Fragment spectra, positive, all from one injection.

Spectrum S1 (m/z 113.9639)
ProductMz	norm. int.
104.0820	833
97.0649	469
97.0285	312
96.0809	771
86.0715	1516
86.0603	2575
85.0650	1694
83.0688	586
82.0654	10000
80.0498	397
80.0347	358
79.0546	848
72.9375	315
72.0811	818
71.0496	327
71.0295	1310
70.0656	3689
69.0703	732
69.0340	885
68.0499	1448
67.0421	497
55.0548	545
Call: Formula: undetermined. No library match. Observed at 0.2 min.

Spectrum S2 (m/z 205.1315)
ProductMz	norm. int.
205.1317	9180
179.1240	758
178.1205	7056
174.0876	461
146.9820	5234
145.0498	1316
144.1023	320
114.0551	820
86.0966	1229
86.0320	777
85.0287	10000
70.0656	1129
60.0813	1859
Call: The ion is C10H18N2NaO+. Another ion of the same compound would help confirm this. Observed at 0.3 min.

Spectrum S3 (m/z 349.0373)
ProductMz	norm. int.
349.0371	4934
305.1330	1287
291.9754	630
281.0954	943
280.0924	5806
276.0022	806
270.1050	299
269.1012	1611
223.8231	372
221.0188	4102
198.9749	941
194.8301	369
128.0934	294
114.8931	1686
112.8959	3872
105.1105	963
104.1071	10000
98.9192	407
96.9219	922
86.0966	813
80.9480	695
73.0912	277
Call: The ion is C12H14KN4O4S+. Another ion of the same compound would help confirm this. Observed at 0.3 min.

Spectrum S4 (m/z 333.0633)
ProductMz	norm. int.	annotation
333.0633	10000	C12H14N4NaO4S+ (precursor)
314.0848	198
276.0014	519
261.0373	104
260.0280	133
214.9485	161
150.0633	275
149.0600	2252	C9H9O2+
143.0942	100
139.0844	93
123.1171	141
123.0555	2563	C6H7N2O+
120.0576	146
114.8930	98
112.8959	385
105.1105	183
105.0336	219	C7H5O+
104.1071	2607
98.9844	342
98.9191	138
97.0286	507	C5H5O2+
96.9219	555
Call: The ion is C12H14N4NaO4S+. Likely class: Benzene and substituted derivatives. Another ion of the same compound would help confirm this. Observed at 0.3 min.

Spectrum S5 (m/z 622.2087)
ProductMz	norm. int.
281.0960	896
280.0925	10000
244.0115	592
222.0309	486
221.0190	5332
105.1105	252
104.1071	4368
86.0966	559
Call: Fragments with one fitting formula: 104.1071 C5H14NO+, 86.0966 C5H12N+. Possible markers: 104.1071 (choline). Formula: undetermined. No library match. Observed at 0.3 min.

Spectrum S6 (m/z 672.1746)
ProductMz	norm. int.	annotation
647.6471	273
630.4144	295
559.4316	302
407.2303	267
383.0797	273
382.0832	1415
381.0799	10000	C12H22KO11+
365.1063	1159
348.6942	293
332.0963	394
331.0627	571
330.0591	5474	C11H17KNO8+
288.0481	421	C9H15KNO7+
279.0391	781
271.7582	281
265.9188	294
261.0290	499
219.0172	271
212.9039	312
206.0556	711
170.9969	407
104.1071	2484	C5H14NO+
Call: [M+K]+ of C23H39NO19; probably Glycan 3'-Sialyllactose, CC(=O)NC1C(O)CC(OC2C(O)C(CO)OC(OC3C(CO)OC(O)C(O)C3O)C2O)(C(=O)O)OC1C(O)C(O)CO or a near isomer. Observed at 0.3 min.
Chance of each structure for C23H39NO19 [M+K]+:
  Glycan 3'-Sialyllactose, CC(=O)NC1C(O)CC(OC2C(O)C(CO)OC(OC3C(CO)OC(O)C(O)C3O)C2O)(C(=O)O)OC1C(O)C(O)CO (0.37)
  3'-Sialyllactose, CC(=O)NC1C(O)CC(OC2C(O)C(CO)OC(OC(C(O)CO)C(O)C(O)C=O)C2O)(C(=O)O)OC1C(O)C(O)CO (0.08)
  CC(=O)NC1C(O)CC(OC2C(CO)OC(OC3C(CO)OC(O)C(O)C3O)C(O)C2O)(C(=O)O)OC1C(O)C(O)CO (0.05)
  Glycan 6'-Sialyllactose, CC(=O)NC1C(O)CC(OCC2OC(OC3C(CO)OC(O)C(O)C3O)C(O)C(O)C2O)(C(=O)O)OC1C(O)C(O)CO (0.04)
  other (0.46)

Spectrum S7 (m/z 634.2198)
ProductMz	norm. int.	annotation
292.1031	1853	C11H18NO8+
275.0960	1153
274.0926	10000	C11H16NO7+
256.0820	779	C11H14NO6+
232.0819	547	C9H14NO6+
215.0553	711	C9H11O6+
214.0713	607	C9H12NO5+
197.0447	2120	C9H9O5+
196.0607	623	C9H10NO4+
179.0341	1304	C9H7O4+
167.0342	3018	C8H7O4+
166.0502	565	C8H8NO3+
163.0604	1401	C6H11O5+
151.0392	986	C8H7O3+
145.0498	1653	C6H9O4+
127.0392	1171	C6H7O3+
121.0286	3723	C7H5O2+
97.0286	984	C5H5O2+
91.0391	1145	C3H7O3+
85.0286	2302	C4H5O2+
61.0289	672	C2H5O2+
60.0449	768	C2H6NO+
Call: Likely formula C23H39NO19 ([M+H]+, ion C23H40NO19+). Observed at 0.3 min.
Chance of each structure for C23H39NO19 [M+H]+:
  Glycan 3'-Sialyllactose, CC(=O)NC1C(O)CC(OC2C(O)C(CO)OC(OC3C(CO)OC(O)C(O)C3O)C2O)(C(=O)O)OC1C(O)C(O)CO (0.30)
  Glycan 6'-Sialyllactose, CC(=O)NC1C(O)CC(OCC2OC(OC3C(CO)OC(O)C(O)C3O)C(O)C(O)C2O)(C(=O)O)OC1C(O)C(O)CO (0.15)
  3'-Sialyllactose, CC(=O)NC1C(O)CC(OC2C(O)C(CO)OC(OC(C(O)CO)C(O)C(O)C=O)C2O)(C(=O)O)OC1C(O)C(O)CO (0.09)
  CC(=O)NC1C(O)CC(OCC2OC(OC(C(O)CO)C(O)C(O)C=O)C(O)C(O)C2O)(C(=O)O)OC1C(O)C(O)CO (0.06)
  CC(=O)NC1C(O)CC(OC2C(O)C(CO)OC(OC3C(O)C(O)OC(CO)C3O)C2O)(C(=O)O)OC1C(O)C(O)CO (0.04)
  other (0.36)

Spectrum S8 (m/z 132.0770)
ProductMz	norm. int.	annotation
132.0770	6440	C4H10N3O2+ (precursor)
114.0664	232
114.0552	465
91.0584	344
90.9033	606
90.0551	10000	C3H8NO2+ (loss of CH2N2)
87.1000	509
87.0555	550	C3H7N2O+ (loss of CH3NO)
86.0966	7686
86.0603	324
74.9313	302
74.0240	431	C2H4NO2+ (loss of C2H6N2)
69.0703	447
Call: [M+H]+ of C4H9N3O2, probably Creatine, CN(CC(=O)O)C(=N)N. Likely class: Carboxylic acids and derivatives. Observed at 0.3 min.
Chance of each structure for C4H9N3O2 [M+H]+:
  Creatine, CN(CC(=O)O)C(=N)N (0.88)
  other (0.12)

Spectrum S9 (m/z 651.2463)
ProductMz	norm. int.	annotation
292.1031	2874	C11H18NO8+
275.0962	1014
274.0926	10000	C11H16NO7+
256.0820	667	C11H14NO6+
232.0819	438	C9H14NO6+
215.0553	620	C9H11O6+
214.0713	531	C9H12NO5+
197.0447	1379	C9H9O5+
196.0607	442	C9H10NO4+
179.0341	1012	C9H7O4+
172.0606	355
167.0342	2095	C8H7O4+
166.0502	354
163.0603	754	C6H11O5+
151.0394	559	C8H7O3+
145.0497	903	C6H9O4+
127.0392	519	C6H7O3+
121.0286	2539	C7H5O2+
97.0286	466	C5H5O2+
91.0391	435	C3H7O3+
85.0286	972	C4H5O2+
60.0449	571	C2H6NO+
Call: Likely formula C23H39NO19 ([M+NH4]+, ion C23H43N2O19+). Observed at 0.4 min.
Chance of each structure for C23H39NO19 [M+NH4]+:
  Glycan 3'-Sialyllactose, CC(=O)NC1C(O)CC(OC2C(O)C(CO)OC(OC3C(CO)OC(O)C(O)C3O)C2O)(C(=O)O)OC1C(O)C(O)CO (0.18)
  CC(=O)NC1C(O)CC(O)(C(=O)O)OC1C(OC1OC(COC2OC(CO)C(O)C(O)C2O)C(O)C(O)C1O)C(O)CO (0.11)
  3'-Sialyllactose, CC(=O)NC1C(O)CC(OC2C(O)C(CO)OC(OC(C(O)CO)C(O)C(O)C=O)C2O)(C(=O)O)OC1C(O)C(O)CO (0.06)
  Glycan 6'-Sialyllactose, CC(=O)NC1C(O)CC(OCC2OC(OC3C(CO)OC(O)C(O)C3O)C(O)C(O)C2O)(C(=O)O)OC1C(O)C(O)CO (0.05)
  CC(=O)NC1C(O)CC(OCC2OC(O)C(O)C(OC3OC(CO)C(O)C(O)C3O)C2O)(C(=O)O)OC1C(O)C(O)CO (0.05)
  other (0.55)

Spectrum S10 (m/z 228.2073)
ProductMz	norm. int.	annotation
184.1528	398
183.1495	4265	C10H19N2O+ (loss of C2H7N)
168.9639	1048
160.0764	328
156.1386	3281	C9H18NO+ (loss of C3H8N2)
150.9691	503
149.0599	862
142.0866	651
132.9585	761
117.0741	452
116.0708	10000
109.0651	332
104.9634	404
86.0966	5703	C5H12N+
85.0287	536
84.0811	359
81.0701	343
73.0845	322
72.0812	8892	C4H10N+
70.0655	2007	C4H8N+
60.0814	495	C3H10N+
57.0704	432	C4H9+
Call: Tentative composition C12H26N3O+. This scan alone may not settle the call. Observed at 0.4 min.

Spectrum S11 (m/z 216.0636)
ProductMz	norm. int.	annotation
216.0638	842	C5H15NO6P+ (precursor)
199.0457	817
198.9747	3308
198.0918	720
198.0529	1228	C5H13NO5P+ (loss of H2O)
173.0813	2456
173.0214	859	C3H10O6P+ (loss of C2H5N)
159.0657	2142
155.0705	3281
133.9270	757
129.0545	876
128.9509	806
124.9378	1194
116.1074	845
111.0443	1707
98.9844	1265	H4O4P+
85.0287	10000	C4H5O2+
84.9600	714
80.9482	1099
72.0812	1260	C4H10N+
62.0606	6016	C2H8NO+
60.0814	1425	C3H10N+
Call: [M+H]+ of C5H14NO6P, probably glycerol-3-phosphoethanolamine, NCCOP(=O)(O)OCC(O)CO. Observed at 0.4 min.
Chance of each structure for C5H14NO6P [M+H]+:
  glycerol-3-phosphoethanolamine, NCCOP(=O)(O)OCC(O)CO (0.86)
  other (0.14)

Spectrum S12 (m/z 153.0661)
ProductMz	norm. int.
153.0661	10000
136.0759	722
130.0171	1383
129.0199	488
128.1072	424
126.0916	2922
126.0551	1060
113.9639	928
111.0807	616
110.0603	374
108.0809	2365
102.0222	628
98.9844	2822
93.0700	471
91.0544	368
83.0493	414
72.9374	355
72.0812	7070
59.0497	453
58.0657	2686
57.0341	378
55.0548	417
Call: The ion is C7H9N2O2+. This scan alone may not settle the call. Much of the strong signal is not assigned to this ion. Observed at 0.4 min.

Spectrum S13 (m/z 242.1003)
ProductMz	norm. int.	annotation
242.1002	10000	C9H17NNaO5+ (precursor)
227.0665	146
224.0895	796	C9H15NNaO4+ (loss of H2O)
219.9673	151
193.1386	305
181.0611	163
172.0876	156
153.0525	1092	C6H10NaO3+ (loss of C3H7NO2)
145.9663	207
133.0608	171
123.1171	613
112.0370	872	C3H7NNaO2+
102.0915	1869	C5H12NO+
95.0856	182	C7H11+
93.0700	141	C7H9+
85.0650	194	C5H9O+
84.0809	156	C5H10N+
84.0445	350	C4H6NO+
81.0701	266	C6H9+
62.0605	345	C2H8NO+
60.0813	210	C3H10N+
57.0704	139	C4H9+
Call: [M+Na]+ of C9H17NO5; a weak lead is pantothenic acid, CC(C)(CO)C(O)C(=O)NCCC(=O)O or something close to it. Observed at 0.4 min.
Chance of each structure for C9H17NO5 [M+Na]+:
  pantothenic acid, CC(C)(CO)C(O)C(=O)NCCC(=O)O (0.49)
  3-[(3,5-dihydroxy-3-methylpentanoyl)amino]propanoic acid, CC(O)(CCO)CC(=O)NCCC(=O)O (0.03)
  other (0.48)

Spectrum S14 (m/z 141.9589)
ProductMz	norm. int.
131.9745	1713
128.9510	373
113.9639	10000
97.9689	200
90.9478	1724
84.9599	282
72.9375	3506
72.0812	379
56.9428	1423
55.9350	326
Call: Likely inorganic or metal-containing ion. Observed at 0.4 min.

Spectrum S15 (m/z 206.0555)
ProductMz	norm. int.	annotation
206.0555	2573	C5H14NNaO4P+ (precursor)
189.0509	459
188.0708	440
147.9854	304
147.0401	241
146.9820	10000	C2H5NaO4P+ (loss of C3H9N)
146.9617	522
146.0603	307
128.9510	1213
103.0504	237
100.0759	733	C5H10NO+
86.0966	2422	C5H12N+
86.0320	432
85.0285	612
84.0811	237
76.0761	253
73.0652	278
71.0245	215
60.0813	299
Call: [M+Na]+ of C5H14NO4P, probably Phosphocholine, C[N+](C)(C)CCOP(=O)([O-])O. Likely class: Organic phosphoric acids and derivatives. Observed at 0.4 min.
Chance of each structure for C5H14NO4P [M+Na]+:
  Phosphocholine, C[N+](C)(C)CCOP(=O)([O-])O (0.85)
  other (0.15)

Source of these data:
Sample origin: Mus musculus
MS platform: Q Exactive
This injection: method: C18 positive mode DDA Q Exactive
Project: Maternal Infant Mouse Antibiotics
Tags: antibiotics, milk
MassIVE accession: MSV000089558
